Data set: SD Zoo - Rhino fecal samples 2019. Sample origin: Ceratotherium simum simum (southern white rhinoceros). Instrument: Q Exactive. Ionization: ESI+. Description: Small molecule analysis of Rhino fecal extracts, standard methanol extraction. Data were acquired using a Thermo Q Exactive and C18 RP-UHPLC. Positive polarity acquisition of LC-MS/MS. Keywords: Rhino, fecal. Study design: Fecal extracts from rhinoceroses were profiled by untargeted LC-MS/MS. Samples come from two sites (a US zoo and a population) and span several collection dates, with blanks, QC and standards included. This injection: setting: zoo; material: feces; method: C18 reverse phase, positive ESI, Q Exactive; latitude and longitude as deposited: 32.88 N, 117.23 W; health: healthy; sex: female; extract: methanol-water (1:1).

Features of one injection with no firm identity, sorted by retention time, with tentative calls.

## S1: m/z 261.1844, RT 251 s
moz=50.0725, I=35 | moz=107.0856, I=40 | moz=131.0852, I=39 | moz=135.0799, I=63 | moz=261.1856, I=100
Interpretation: C17H25O2+; most likely C17H24O2 as [M+H]+. No structure assigned. Estimated probability 0.73.
Structure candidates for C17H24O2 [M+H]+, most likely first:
  0.07 octa-1,3-dienyl 2-ethylidenehepta-4,6-dienoate, C=CC=CCC(=CC)C(=O)OC=CC=CCCCC
  0.03 octa-1,3-dienyl nona-2,4,6-trienoate, CCC=CC=CC=CC(=O)OC=CC=CCCCC
  0.90 not listed
Annotated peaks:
  107.0856 = C8H11+
  131.0852 = C10H11+
  135.0799 = C9H11O+
  261.1856 = precursor

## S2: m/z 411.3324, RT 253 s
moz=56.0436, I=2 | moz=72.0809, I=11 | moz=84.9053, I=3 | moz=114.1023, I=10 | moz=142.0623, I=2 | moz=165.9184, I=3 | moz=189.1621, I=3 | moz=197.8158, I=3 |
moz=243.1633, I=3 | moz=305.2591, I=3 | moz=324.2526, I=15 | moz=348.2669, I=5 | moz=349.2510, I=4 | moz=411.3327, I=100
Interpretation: Ion formula C22H43N4O3+; adduct and structure open. A better scan would help confirm this. Estimated probability 0.96.
Annotated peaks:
  72.0809 = C4H10N+
  114.1023 = C5H12N3+
  305.2591 = C19H33N2O+
  324.2526 = C19H34NO3+ loss of C3H9N3
  411.3327 = precursor

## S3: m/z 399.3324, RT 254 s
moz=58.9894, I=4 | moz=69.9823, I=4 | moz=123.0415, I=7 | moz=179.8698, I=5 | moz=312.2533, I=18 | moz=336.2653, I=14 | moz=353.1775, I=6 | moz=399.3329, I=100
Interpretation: Ion formula C21H43N4O3+; adduct and structure open. A better scan would help confirm this.

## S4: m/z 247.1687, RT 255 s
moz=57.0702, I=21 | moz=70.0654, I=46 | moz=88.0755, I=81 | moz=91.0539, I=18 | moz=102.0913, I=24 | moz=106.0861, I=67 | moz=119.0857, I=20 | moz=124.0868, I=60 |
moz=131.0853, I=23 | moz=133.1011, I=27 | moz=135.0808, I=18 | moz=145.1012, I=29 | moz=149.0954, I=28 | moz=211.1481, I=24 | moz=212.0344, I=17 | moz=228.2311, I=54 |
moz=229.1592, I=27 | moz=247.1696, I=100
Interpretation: Possibly a dimer of the ion at 124.0868. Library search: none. No formula scored well. Precursor loses H2O to 229.1592, 2 H2O to 211.1481. Low-mass fragments fit 145.1012 C11H13+, 135.0808 C9H11O+, 133.1011 C10H13+, 131.0853 C10H11+, 119.0857 C9H11+, 91.0539 C7H7+, 70.0654 C4H8N+, 57.0702 C4H9+. Often a marker: 91.0539 (benzyl or tropylium), 70.0654 (proline immonium); isomers are possible.

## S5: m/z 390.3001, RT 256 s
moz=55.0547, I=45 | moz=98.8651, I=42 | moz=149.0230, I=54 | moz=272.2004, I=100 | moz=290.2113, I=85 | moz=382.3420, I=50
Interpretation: Tentative composition C24H40NO3+. Estimated probability 0.89.
Annotated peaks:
  55.0547 = C4H7+
  149.0230 = C8H5O3+
  272.2004 = C18H26NO+
  290.2113 = C18H28NO2+

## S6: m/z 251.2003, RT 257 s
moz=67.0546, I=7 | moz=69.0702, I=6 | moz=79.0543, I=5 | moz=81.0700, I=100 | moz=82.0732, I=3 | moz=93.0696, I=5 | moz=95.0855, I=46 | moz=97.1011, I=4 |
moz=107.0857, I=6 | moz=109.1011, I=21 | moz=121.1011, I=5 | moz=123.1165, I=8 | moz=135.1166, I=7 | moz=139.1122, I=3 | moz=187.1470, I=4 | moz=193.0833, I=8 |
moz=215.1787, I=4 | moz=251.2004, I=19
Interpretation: C16H27O2+; most likely C16H26O2 as [M+H]+. No structure assigned. Estimated probability 0.73.
Annotated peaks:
  67.0546 = C5H7+
  69.0702 = C5H9+
  79.0543 = C6H7+
  81.0700 = C6H9+
  93.0696 = C7H9+
  95.0855 = C7H11+
  97.1011 = C7H13+
  107.0857 = C8H11+
  109.1011 = C8H13+
  121.1011 = C9H13+
  123.1165 = C9H15+
  135.1166 = C10H15+
  215.1787 = C16H23+ loss of 2 H2O
  251.2004 = precursor

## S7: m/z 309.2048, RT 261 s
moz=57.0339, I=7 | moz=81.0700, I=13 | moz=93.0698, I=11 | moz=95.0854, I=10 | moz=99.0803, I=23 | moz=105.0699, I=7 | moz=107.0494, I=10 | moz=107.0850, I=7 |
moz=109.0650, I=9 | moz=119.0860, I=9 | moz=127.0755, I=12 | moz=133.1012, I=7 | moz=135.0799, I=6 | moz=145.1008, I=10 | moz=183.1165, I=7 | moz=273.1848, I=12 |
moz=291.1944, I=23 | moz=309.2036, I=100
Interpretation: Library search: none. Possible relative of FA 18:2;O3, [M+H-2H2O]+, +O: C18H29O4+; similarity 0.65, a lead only. Tentative formulas, best first: C18H29O4+ 0.69. Under C18H29O4+: assigned ions: 291.1944 C18H27O3+, 273.1848 C18H25O2+, 145.1008 C11H13+, 135.0799 C9H11O+, 133.1012 C10H13+, 127.0755 C7H11O2+, 119.0860 C9H11+, 109.0650 C7H9O+, 107.0850 C8H11+, 107.0494 C7H7O+, 105.0699 C8H9+, 99.0803 C6H11O+, 95.0854 C7H11+, 93.0698 C7H9+, 81.0700 C6H9+, 57.0339 C3H5O+. Precursor loses H2O to 291.1944, 2 H2O to 273.1848.

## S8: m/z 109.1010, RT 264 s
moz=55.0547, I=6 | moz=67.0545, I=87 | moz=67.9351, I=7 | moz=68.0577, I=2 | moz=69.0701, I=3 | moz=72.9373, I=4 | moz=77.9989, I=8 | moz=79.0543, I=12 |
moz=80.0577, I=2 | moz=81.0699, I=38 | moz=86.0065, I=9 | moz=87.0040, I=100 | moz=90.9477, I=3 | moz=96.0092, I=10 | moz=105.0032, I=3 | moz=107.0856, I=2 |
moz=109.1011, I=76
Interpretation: Ion formula C8H13+; adduct and structure open. Estimated probability 1.00.
Structure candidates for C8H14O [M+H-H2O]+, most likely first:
  0.05 bicyclo[4.2.0]octan-1-ol, OC12CCCCC1CC2
  0.95 not listed
Annotated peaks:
  55.0547 = C4H7+ loss of C4H6
  67.0545 = C5H7+ loss of C3H6
  79.0543 = C6H7+ loss of C2H6
  81.0699 = C6H9+ loss of C2H4
  109.1011 = precursor

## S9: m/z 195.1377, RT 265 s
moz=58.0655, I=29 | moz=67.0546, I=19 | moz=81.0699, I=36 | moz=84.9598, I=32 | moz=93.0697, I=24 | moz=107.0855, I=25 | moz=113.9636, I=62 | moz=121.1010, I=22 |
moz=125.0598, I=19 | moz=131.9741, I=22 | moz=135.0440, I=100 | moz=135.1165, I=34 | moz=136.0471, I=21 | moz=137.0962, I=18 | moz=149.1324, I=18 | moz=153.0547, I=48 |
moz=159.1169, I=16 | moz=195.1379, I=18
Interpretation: C12H19O2+; most likely C12H18O2 as [M+H]+. No structure assigned.

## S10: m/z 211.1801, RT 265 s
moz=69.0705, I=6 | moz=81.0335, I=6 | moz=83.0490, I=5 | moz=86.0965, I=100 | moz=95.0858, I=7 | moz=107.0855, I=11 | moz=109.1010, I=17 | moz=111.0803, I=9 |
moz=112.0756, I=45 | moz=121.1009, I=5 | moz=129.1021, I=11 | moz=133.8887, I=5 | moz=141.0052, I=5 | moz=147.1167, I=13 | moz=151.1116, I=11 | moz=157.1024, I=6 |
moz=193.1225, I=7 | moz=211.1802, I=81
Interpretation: Tentatively N-cyclohexylpiperidine-1-carboxamide, O=C(NC1CCCCC1)N1CCCCC1 (C12H22N2O, [M+H]+). Estimated probability 0.69.
Structure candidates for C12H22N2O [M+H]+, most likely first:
  0.69 N-cyclohexylpiperidine-1-carboxamide, O=C(NC1CCCCC1)N1CCCCC1
  0.31 not listed
Annotated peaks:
  69.0705 = C5H9+
  81.0335 = C5H5O+
  83.0490 = C5H7O+
  86.0965 = C5H12N+
  95.0858 = C7H11+
  107.0855 = C8H11+
  109.1010 = C8H13+
  111.0803 = C7H11O+
  112.0756 = C6H10NO+ loss of C6H13N
  121.1009 = C9H13+ loss of C3H10N2O
  129.1021 = C6H13N2O+ loss of C6H10
  147.1167 = C11H15+ loss of CH8N2O
  151.1116 = C10H15O+ loss of C2H8N2
  211.1802 = precursor

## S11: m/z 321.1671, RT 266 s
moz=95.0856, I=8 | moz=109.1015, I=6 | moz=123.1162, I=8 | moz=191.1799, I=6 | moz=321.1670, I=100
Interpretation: Tentative composition C16H26NaO5+. A better scan would help confirm this. Estimated probability 0.69.
Structure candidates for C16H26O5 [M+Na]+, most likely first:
  0.30 Artemether, COC1OC2OC3(C)CCC4C(C)CCC(C1C)C24OO3
  0.70 not listed
Annotated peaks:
  95.0856 = C7H11+
  109.1015 = C8H13+
  123.1162 = C9H15+
  191.1799 = C14H23+
  321.1670 = precursor

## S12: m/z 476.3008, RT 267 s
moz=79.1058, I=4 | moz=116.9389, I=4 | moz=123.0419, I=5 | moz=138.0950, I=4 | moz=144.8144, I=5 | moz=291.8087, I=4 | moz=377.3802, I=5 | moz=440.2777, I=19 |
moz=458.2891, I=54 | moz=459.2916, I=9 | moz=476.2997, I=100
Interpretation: Tentative composition C27H42NO6+. A better scan would help confirm this. Estimated probability 0.86.
Annotated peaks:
  458.2891 = C27H40NO5+ loss of H2O
  476.2997 = precursor

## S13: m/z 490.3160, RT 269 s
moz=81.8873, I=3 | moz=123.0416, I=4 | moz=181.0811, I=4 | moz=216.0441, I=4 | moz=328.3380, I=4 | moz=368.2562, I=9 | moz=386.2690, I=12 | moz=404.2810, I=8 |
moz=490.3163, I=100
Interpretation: Tentative composition C28H44NO6+. A better scan would help confirm this. Estimated probability 0.86.
Annotated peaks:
  368.2562 = C21H36O5+•
  386.2690 = C24H36NO3+
  490.3163 = precursor

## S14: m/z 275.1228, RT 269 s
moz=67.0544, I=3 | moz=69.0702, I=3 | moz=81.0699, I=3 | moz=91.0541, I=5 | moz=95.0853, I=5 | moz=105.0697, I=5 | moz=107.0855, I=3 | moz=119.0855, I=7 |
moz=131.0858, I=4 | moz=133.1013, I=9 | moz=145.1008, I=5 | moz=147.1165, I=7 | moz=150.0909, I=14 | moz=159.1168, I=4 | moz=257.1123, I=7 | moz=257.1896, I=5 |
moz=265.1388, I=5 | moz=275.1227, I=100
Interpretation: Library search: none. Tentative formulas, best first: C11H19N2O6+ 0.83. The first would be C11H18N2O6 as [M+H]+. Under C11H19N2O6+: fragments: 257.1123 C11H17N2O5+, 150.0909 C9H12NO+, 133.1013 C10H13+, 131.0858 C10H11+, 119.0855 C9H11+, 107.0855 C8H11+, 105.0697 C8H9+, 95.0853 C7H11+, 91.0541 C7H7+, 81.0699 C6H9+, 69.0702 C5H9+, 67.0544 C5H7+. Precursor loses H2O to 257.1123.

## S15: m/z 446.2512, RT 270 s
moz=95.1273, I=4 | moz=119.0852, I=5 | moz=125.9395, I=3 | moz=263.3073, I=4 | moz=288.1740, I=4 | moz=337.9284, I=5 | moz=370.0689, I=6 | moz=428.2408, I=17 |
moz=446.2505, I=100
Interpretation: Tentative composition C23H37NNaO6+. Estimated probability 0.76.
Annotated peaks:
  119.0852 = C9H11+
  288.1740 = C21H22N+
  428.2408 = C23H35NNaO5+ loss of H2O
  446.2505 = precursor

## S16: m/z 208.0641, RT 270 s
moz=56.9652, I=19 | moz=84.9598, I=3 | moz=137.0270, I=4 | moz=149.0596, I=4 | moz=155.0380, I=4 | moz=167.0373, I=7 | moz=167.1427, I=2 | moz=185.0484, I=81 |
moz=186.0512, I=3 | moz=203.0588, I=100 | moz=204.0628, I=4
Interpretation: Reads as calcium adduct ion (CaC9H14NO2+). Estimated probability 0.76.

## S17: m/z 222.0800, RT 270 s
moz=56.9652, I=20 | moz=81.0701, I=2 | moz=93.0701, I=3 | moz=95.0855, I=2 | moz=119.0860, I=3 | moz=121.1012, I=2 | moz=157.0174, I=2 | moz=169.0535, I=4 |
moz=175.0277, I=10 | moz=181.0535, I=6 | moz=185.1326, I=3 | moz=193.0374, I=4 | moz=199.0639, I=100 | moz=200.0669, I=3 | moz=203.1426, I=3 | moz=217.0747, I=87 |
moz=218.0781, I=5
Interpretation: Reads as calcium adduct ion (CaC10H16NO2+). Estimated probability 0.53.

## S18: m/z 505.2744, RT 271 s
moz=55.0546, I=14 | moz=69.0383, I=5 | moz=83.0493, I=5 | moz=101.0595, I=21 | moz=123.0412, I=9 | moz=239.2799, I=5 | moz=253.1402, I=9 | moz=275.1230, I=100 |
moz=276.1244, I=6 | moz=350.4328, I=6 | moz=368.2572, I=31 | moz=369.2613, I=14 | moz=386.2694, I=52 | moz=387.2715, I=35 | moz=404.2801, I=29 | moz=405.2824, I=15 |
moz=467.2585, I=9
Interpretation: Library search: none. No formula scored well. Low-mass fragments fit 101.0595 C5H9O2+, 55.0546 C4H7+.

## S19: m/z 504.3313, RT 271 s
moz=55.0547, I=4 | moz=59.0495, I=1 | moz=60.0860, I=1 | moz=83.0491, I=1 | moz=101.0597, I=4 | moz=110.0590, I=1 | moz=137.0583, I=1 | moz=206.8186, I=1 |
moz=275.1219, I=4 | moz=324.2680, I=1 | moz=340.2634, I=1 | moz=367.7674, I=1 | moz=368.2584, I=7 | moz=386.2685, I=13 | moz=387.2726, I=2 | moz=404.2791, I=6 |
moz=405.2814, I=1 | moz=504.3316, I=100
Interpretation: C29H46NO6+; most likely C29H45NO6 as [M+H]+. No structure assigned. Estimated probability 0.75.
Annotated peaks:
  55.0547 = C4H7+
  59.0495 = C3H7O+
  83.0491 = C5H7O+
  101.0597 = C5H9O2+
  110.0590 = C6H8NO+
  324.2680 = C23H34N+
  340.2634 = C23H34NO+
  368.2584 = C24H34NO2+
  386.2685 = C24H36NO3+
  404.2791 = C24H38NO4+
  504.3316 = precursor

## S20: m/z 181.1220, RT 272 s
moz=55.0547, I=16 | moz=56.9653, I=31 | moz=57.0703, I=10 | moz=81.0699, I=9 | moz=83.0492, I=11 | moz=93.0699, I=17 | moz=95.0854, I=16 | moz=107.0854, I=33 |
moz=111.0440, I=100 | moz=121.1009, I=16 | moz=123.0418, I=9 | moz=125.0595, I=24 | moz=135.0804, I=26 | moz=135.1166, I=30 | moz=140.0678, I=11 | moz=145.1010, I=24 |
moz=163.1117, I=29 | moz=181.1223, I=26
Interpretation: C11H17O2+; most likely C11H16O2 as [M+H]+. No structure assigned. Estimated probability 0.84.
Annotated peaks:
  55.0547 = C4H7+
  57.0703 = C4H9+
  81.0699 = C6H9+
  83.0492 = C5H7O+ loss of C6H10O
  93.0699 = C7H9+ loss of C4H8O2
  95.0854 = C7H11+ loss of C4H6O2
  107.0854 = C8H11+ loss of C3H6O2
  111.0440 = C6H7O2+ loss of C5H10
  121.1009 = C9H13+ loss of C2H4O2
  125.0595 = C7H9O2+ loss of C4H8
  135.0804 = C9H11O+ loss of C2H6O
  135.1166 = C10H15+ loss of CH2O2
  145.1010 = C11H13+ loss of 2 H2O
  163.1117 = C11H15O+ loss of H2O
  181.1223 = precursor

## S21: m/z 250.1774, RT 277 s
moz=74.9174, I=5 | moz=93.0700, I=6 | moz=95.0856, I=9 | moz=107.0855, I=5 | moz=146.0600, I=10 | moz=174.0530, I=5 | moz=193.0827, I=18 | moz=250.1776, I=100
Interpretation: Ion formula C13H25NNaO2+; adduct and structure open. This ion alone may not settle the call.

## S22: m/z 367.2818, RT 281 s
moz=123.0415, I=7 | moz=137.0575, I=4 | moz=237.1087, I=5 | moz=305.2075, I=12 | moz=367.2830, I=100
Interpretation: Tentative composition C20H40NaO4+. A better scan would help confirm this.

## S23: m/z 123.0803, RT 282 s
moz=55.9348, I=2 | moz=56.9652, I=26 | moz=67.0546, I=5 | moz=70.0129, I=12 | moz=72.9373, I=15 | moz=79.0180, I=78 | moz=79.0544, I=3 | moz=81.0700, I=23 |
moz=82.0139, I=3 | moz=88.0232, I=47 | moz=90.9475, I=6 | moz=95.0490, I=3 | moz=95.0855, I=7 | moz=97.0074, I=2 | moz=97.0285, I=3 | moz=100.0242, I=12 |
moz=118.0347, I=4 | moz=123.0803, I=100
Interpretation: C8H11O+; most likely C8H10O as [M+H]+. No structure assigned.

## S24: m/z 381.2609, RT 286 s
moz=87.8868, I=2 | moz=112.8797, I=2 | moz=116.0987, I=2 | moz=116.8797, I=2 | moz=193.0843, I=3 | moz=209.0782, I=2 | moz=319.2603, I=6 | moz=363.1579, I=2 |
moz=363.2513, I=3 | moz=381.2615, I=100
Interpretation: Tentative composition C20H38NaO5+. Estimated probability 0.66.
Annotated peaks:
  193.0843 = C9H14NaO3+
  209.0782 = C9H14NaO4+
  319.2603 = C19H36NaO2+ loss of CH2O3
  363.2513 = C20H36NaO4+ loss of H2O
  381.2615 = precursor

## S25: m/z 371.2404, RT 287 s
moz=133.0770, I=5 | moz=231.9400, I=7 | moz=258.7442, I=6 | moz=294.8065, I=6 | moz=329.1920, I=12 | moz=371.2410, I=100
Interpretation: Tentative composition C18H36NaO6+. A better scan would help confirm this.
